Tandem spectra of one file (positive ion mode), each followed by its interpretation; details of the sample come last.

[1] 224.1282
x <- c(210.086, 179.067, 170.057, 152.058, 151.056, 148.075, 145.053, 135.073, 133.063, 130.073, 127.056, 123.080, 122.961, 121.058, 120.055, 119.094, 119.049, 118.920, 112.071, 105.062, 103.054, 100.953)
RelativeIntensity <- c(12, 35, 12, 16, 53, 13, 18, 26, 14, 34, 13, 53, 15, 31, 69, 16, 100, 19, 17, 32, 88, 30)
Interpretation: Tentative composition C12H18NO3+. Much of the strong signal is not assigned to this ion. It comes off at 13.4 min.

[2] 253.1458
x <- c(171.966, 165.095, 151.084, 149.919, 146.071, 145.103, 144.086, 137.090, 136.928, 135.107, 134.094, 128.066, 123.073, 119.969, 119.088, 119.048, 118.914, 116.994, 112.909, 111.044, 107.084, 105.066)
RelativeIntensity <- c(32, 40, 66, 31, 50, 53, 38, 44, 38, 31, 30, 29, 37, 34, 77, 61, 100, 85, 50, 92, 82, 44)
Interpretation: Low-mass fragments fit 146.071 C8H8N3+. It comes off at 12.7 min.

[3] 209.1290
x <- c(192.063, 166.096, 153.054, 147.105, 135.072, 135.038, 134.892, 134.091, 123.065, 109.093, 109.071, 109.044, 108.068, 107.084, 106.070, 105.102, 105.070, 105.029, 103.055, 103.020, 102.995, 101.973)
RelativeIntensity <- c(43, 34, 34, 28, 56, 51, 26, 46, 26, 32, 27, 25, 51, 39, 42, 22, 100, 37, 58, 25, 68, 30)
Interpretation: The ion at 105.070 would be the monomer if this is a proton-bound dimer. Low-mass fragments fit 105.070 C8H9+, 103.055 C8H7+. It comes off at 11.9 min.

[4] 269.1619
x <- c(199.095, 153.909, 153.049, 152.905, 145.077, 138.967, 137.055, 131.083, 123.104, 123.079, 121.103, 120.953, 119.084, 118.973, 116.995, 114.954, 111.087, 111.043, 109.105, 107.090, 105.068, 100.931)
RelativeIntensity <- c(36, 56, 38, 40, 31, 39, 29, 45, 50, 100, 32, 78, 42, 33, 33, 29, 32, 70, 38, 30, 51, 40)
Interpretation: Mass differences fit C6H10O4 to 123.104. It comes off at 11.8 min.

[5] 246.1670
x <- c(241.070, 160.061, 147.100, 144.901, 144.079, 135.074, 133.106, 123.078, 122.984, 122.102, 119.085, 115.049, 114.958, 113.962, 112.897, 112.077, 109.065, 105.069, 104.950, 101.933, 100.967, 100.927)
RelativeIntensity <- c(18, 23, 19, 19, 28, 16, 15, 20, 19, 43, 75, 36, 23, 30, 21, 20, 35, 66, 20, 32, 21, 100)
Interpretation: No annotation. It comes off at 11.9 min.

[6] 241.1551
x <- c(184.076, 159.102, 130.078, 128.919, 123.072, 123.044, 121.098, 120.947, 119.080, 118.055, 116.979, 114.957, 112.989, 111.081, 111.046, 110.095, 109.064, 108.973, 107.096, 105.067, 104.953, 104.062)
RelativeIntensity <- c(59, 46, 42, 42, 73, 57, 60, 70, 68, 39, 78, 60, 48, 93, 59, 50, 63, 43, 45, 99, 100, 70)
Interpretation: Low-mass fragments fit 159.102 C8H15O3+, 123.044 C7H7O2+, 121.098 C4H13N2O2+. It comes off at 11.1 min.

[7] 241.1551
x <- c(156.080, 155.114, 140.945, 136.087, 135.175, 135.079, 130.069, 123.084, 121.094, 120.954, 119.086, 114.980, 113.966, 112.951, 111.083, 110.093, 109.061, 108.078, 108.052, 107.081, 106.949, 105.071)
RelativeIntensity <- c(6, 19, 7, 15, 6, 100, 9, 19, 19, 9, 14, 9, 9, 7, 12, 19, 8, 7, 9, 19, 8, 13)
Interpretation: Tentative composition C12H21N2O3+. This scan alone may not settle the call. It comes off at 12.7 min.

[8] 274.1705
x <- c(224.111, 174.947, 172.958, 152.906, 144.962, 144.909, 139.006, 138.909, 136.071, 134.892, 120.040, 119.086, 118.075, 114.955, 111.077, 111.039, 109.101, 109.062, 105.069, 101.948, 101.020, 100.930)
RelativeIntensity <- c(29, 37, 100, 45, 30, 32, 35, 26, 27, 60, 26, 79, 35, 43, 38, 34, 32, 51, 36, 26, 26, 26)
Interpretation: No annotation. It comes off at 13.2 min.

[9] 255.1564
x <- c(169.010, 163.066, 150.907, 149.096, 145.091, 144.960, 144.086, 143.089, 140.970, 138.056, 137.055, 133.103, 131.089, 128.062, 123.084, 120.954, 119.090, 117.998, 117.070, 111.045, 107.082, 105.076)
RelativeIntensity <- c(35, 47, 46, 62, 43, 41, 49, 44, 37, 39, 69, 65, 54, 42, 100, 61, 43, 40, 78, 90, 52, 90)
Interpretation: Tentative composition C12H24NaO4+. This scan alone may not settle the call. Much of the strong signal is not assigned to this ion. It comes off at 11.2 min.

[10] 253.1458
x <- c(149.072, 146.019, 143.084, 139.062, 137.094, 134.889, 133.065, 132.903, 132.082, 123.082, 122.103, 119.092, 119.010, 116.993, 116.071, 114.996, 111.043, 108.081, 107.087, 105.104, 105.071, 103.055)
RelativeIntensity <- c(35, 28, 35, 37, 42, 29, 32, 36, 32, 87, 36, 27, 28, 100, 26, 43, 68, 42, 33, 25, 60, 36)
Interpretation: Low-mass fragments fit 108.081 C7H10N+, 103.055 C8H7+. It comes off at 10.4 min.

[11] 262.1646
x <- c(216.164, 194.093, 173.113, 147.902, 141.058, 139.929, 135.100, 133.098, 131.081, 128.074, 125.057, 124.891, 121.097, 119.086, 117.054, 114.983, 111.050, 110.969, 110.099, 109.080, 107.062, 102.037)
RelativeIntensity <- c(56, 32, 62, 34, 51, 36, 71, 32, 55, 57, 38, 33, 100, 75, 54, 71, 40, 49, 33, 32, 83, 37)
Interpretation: Unknown. It comes off at 11.2 min.

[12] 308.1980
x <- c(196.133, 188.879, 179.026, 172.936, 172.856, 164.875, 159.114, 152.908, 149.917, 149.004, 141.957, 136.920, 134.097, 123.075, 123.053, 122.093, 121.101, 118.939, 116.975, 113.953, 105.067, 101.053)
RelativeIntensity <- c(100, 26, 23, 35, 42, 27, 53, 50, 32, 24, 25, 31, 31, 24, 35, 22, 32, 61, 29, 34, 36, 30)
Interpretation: Low-mass fragments fit 134.097 C9H12N+. It comes off at 12.6 min.

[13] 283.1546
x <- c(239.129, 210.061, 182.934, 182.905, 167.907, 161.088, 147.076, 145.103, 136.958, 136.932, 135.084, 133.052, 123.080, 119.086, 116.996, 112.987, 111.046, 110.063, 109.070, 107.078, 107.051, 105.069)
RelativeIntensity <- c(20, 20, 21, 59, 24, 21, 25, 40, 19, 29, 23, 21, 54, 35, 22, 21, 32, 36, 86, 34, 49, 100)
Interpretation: Tentative composition C15H23O5+. This scan alone may not settle the call. Much of the strong signal is not assigned to this ion. It comes off at 13.4 min.

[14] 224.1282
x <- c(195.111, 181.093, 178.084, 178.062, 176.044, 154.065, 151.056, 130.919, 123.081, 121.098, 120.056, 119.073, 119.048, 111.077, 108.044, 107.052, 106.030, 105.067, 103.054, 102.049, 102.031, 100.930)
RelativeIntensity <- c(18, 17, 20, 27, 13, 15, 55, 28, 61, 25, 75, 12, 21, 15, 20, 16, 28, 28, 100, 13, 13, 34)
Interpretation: Tentative composition C12H18NO3+. It comes off at 11.1 min.

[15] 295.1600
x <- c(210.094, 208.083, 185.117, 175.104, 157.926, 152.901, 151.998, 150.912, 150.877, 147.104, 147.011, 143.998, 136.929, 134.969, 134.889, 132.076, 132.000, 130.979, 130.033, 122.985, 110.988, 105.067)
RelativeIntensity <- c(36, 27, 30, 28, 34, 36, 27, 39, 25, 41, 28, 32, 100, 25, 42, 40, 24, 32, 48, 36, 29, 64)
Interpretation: No confident match or formula. It comes off at 11.2 min.

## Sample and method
Listed for the study as a whole: rat, mouse
Mass spectrometer: 6530 QTOF/MS
Preparation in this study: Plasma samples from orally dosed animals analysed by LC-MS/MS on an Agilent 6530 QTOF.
Time: 2 h
Material: plasma
Project: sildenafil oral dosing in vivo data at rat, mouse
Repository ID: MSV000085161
